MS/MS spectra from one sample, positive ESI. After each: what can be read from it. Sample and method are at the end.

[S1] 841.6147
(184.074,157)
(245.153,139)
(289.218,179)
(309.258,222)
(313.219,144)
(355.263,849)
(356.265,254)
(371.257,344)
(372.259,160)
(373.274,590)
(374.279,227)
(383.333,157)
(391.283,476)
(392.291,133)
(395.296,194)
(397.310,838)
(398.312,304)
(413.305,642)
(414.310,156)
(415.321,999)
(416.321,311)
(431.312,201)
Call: Unknown. RT = 3.0 min

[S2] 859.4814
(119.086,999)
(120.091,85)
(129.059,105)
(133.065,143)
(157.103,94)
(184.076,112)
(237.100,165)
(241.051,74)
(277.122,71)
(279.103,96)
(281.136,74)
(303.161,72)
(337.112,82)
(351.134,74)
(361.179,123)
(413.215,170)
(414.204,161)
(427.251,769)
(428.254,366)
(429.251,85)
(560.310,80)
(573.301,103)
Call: By mass alone: 119.086 C9H11+. RT = 7.0 min

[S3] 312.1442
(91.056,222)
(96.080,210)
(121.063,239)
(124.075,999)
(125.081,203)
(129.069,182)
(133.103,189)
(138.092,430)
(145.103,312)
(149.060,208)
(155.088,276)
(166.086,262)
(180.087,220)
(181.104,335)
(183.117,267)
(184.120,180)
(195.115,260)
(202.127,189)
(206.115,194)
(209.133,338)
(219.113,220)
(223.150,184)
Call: Ion formula probably C15H22NO6+. RT = 2.1 min

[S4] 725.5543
(121.031,134)
(129.058,79)
(141.151,76)
(146.981,93)
(161.998,72)
(184.076,999) (C12H10NO+)
(185.078,163)
(186.060,74)
(207.108,105)
(219.177,79)
(261.160,86)
(261.911,79)
(289.200,86)
(299.259,79)
(312.127,79)
(320.111,79)
(542.492,347) (C36H64NO2+)
(543.492,129)
(587.263,74)
(594.577,88)
(666.477,253)
(667.477,93)
Call: Tentatively the lipid SM 36:4;O2 (C41H77N2O6P, [M+H]+). RT = 5.1 min

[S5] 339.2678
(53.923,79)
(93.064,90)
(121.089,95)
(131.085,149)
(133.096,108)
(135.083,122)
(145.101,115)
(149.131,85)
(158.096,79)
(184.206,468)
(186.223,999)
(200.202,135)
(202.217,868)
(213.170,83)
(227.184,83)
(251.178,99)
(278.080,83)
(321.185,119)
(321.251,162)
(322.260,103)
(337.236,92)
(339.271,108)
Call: By mass alone: 145.101 C11H13+. RT = 3.3 min

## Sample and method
Organism: Mus musculus
Acquired on: impact
Material: feces
Genotype: ApoE knockout
Data set: ApoE-Knockout Mice Hypoxia Antibiotics
